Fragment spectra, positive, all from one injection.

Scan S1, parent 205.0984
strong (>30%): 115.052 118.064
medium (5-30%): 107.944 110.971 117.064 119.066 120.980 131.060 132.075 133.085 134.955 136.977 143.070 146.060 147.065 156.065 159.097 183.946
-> [M+H]+ of C11H12N2O2; best candidate, uncertain: Tryptophan, NC(Cc1c[nH]c2ccccc12)C(=O)O. Some main peaks are unassigned, so the spectrum may be mixed. Eluted at 1.4 min.

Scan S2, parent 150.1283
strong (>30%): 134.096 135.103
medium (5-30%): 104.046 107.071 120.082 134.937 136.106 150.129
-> Best ion formula, uncertain: C10H16N+. This scan alone may not settle the call. Eluted at 1.6 min.
Assigned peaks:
  120.082 C8H10N+
  134.096 C9H12N+
  150.129 C10H16N+ (precursor)

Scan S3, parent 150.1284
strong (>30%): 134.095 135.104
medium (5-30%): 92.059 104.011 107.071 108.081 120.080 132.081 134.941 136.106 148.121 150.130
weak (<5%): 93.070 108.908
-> Ion formula C10H16N+; adduct and structure open. Class: Pyridines and derivatives. This scan alone may not settle the call. Eluted at 2.1 min.
Assigned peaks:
  93.070 C7H9+
  108.081 C7H10N+
  120.080 C8H10N+
  134.095 C9H12N+

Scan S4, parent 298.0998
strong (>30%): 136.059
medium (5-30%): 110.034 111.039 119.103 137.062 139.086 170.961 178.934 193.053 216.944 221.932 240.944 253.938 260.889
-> Ion formula C11H16N5O3S+; adduct and structure open. This scan alone may not settle the call. Eluted at 2.3 min.

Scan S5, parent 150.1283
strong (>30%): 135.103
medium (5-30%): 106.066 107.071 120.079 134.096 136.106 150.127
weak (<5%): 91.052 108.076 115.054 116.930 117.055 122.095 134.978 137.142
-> Best ion formula, uncertain: C10H16N+. Eluted at 2.7 min.
Assigned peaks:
  106.066 C7H8N+
  122.095 C8H12N+
  134.096 C9H12N+
  150.127 C10H16N+ (precursor)

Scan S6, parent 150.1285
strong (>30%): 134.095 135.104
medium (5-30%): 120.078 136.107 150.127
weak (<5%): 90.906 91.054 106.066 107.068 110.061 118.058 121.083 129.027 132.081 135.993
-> Ion formula C10H16N+; adduct and structure open. Class: Pyridines and derivatives. This scan alone may not settle the call. Eluted at 3.8 min.
Assigned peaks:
  134.095 C9H12N+
  150.127 C10H16N+ (precursor)

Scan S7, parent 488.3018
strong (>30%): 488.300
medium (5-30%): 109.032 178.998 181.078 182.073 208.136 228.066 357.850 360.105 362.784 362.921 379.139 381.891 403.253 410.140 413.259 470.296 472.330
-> Best ion formula, uncertain: C26H43NNaO6+. This scan alone may not settle the call. Eluted at 4.7 min.

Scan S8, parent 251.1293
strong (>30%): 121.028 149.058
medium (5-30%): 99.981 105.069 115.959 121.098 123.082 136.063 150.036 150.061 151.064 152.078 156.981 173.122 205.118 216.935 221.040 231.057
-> Best ion formula, uncertain: C14H19O4+. Some main peaks are unassigned, so the spectrum may be mixed. Eluted at 4.8 min.

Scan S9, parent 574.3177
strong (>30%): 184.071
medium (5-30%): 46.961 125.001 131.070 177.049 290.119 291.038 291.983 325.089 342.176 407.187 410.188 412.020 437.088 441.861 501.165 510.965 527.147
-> Best ion formula, uncertain: C28H49NO9P+. This scan alone may not settle the call. Eluted at 4.8 min.
Assigned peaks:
  125.001 C2H6O4P+
  131.070 C6H11O3+
  290.119 C19H16NO2+
  291.983 C8H7NO9P+
  407.187 C18H32O8P+

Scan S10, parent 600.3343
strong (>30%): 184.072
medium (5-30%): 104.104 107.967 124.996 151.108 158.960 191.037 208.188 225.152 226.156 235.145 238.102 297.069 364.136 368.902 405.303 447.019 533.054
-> Best ion formula, uncertain: C30H51NO9P+. This scan alone may not settle the call. Eluted at 5.0 min.
Assigned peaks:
  184.072 C5H15NO4P+
  226.156 C9H25NO3P+
  235.145 C11H24O3P+

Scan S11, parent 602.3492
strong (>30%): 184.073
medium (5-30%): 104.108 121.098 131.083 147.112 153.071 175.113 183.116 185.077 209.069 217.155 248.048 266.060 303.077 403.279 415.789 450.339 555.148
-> Best ion formula, uncertain: C30H53NO9P+. This scan alone may not settle the call. Eluted at 5.1 min.
Assigned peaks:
  104.108 C5H14NO+
  153.071 C12H9+
  175.113 C12H15O+
  184.073 C5H15NO4P+

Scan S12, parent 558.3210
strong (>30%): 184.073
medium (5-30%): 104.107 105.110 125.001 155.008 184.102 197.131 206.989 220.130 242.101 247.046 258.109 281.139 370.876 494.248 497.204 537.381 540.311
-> Best ion formula, uncertain: C28H49NO8P+. Eluted at 5.2 min.
Assigned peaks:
  104.107 C5H14NO+
  125.001 C2H6O4P+
  184.073 C5H15NO4P+
  242.101 C11H16NO5+
  281.139 C15H21O5+
  540.311 C28H47NO7P+

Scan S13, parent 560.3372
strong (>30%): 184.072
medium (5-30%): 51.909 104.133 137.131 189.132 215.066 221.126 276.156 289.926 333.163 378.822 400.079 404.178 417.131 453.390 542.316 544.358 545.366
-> Best ion formula, uncertain: C28H51NO8P+. Some main peaks are unassigned, so the spectrum may be mixed. Eluted at 5.4 min.

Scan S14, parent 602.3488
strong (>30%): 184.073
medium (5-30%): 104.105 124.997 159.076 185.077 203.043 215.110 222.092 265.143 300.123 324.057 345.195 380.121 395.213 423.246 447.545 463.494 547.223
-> C30H53NO9P+; most likely C30H52NO9P as [M+H]+. No structure assigned. Class: Glycerophospholipids. Eluted at 5.5 min.
Assigned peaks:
  184.073 C5H15NO4P+
  222.092 C15H12NO+
  265.143 C15H21O4+

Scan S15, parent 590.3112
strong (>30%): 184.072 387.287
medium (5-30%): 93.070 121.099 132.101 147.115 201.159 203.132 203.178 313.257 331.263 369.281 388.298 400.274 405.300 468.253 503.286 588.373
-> C28H49NO10P+; most likely C28H48NO10P as [M+H]+. No structure assigned. This scan alone may not settle the call. Eluted at 5.5 min.
Candidates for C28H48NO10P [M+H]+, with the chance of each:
  CCCCCc1oc(C=CCCCCCCCCC(=O)OCC(O)COP(=O)(O)OCC(N)C(=O)O)c(C)c1C (in silico), p=0.13
  none of these, p=0.87
Assigned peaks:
  93.070 C7H9+
  132.101 C6H14NO2+
  147.115 C11H15+
  184.072 C5H15NO4P+
  203.178 C15H23+
  331.263 C22H35O2+
  369.281 C25H37O2+
  387.287 C25H39O3+
  388.298 C21H43NO3P+
  405.300 C25H41O4+

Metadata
Sample origin: Acropora yongei
Mass spectrometer: maXis
Study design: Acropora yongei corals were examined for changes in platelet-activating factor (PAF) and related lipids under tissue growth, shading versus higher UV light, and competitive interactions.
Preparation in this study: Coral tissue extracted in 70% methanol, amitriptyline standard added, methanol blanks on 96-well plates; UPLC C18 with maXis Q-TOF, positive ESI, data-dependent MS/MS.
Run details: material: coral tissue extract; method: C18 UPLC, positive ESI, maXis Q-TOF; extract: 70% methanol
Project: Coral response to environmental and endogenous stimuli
Tags: coral, bleaching, growth, ontogeny
MassIVE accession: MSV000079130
